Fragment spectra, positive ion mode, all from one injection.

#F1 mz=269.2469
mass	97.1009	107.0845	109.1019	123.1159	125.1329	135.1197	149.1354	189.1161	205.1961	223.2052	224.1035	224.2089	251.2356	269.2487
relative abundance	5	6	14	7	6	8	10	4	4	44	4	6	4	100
ann	C7H13+	C8H11+	C8H13+	C9H15+	C9H17+	-	-	-	C15H25+	C15H27O+	-	-	C17H31O+	precursor
ID: Probably FA 15:1 ethyl ester, C17H32O2, as [M+H]+. Observed at 485 s.

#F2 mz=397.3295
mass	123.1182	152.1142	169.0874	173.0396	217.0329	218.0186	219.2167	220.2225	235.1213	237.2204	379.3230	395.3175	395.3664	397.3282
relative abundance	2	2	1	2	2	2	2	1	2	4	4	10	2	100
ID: Ion formula probably C24H45O4+. Observed at 485 s.

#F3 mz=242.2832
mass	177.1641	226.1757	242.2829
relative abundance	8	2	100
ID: Ion formula probably C16H36N+. Observed at 485 s.

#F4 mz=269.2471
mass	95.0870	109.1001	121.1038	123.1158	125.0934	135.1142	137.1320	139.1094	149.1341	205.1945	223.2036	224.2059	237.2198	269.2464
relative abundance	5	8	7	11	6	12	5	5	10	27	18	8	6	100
ann	-	C8H13+	-	C9H15+	-	-	C10H17+	-	-	C15H25+	C15H27O+	-	C16H29O+	precursor
ID: Probably FA 15:1 ethyl ester, C17H32O2, as [M+H]+. A better scan would help confirm this. Observed at 486 s.

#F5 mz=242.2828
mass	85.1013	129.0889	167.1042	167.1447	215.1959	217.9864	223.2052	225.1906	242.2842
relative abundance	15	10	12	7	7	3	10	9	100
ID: Ion formula probably C16H36N+. Observed at 487 s.

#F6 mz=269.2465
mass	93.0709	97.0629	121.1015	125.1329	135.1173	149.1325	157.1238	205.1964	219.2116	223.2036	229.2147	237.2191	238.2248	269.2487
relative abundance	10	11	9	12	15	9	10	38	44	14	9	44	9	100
ann	C7H9+	-	C9H13+	C9H17+	C10H15+	-	-	C15H25+	C16H27+	C15H27O+	C14H29O2+	C16H29O+	-	precursor
ID: A weak lead: FA 16:1 methyl ester, C17H32O2, [M+H]+. Observed at 488 s.

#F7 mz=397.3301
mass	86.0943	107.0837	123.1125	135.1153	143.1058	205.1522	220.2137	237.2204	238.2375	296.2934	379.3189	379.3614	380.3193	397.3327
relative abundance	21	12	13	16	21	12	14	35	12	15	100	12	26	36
ann	-	-	-	C10H15+	C8H15O2+	-	-	C16H29O+	-	-	C24H43O3+	-	-	precursor
ID: Ion formula probably C24H45O4+. Observed at 488 s.

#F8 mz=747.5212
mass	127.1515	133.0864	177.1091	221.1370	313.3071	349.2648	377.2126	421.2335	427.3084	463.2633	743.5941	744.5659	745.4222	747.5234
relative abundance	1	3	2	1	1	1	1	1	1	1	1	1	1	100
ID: Ion formula probably C38H76NaO12+. A better scan would help confirm this. Observed at 488 s.

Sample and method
Source: Homo sapiens
Mass spectrometer: maXis
Preparation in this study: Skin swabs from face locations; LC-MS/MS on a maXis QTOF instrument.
Sample: treatment: Colgate facial cleanser; time: day 14, 88 hours after use; material: facial skin swab
Data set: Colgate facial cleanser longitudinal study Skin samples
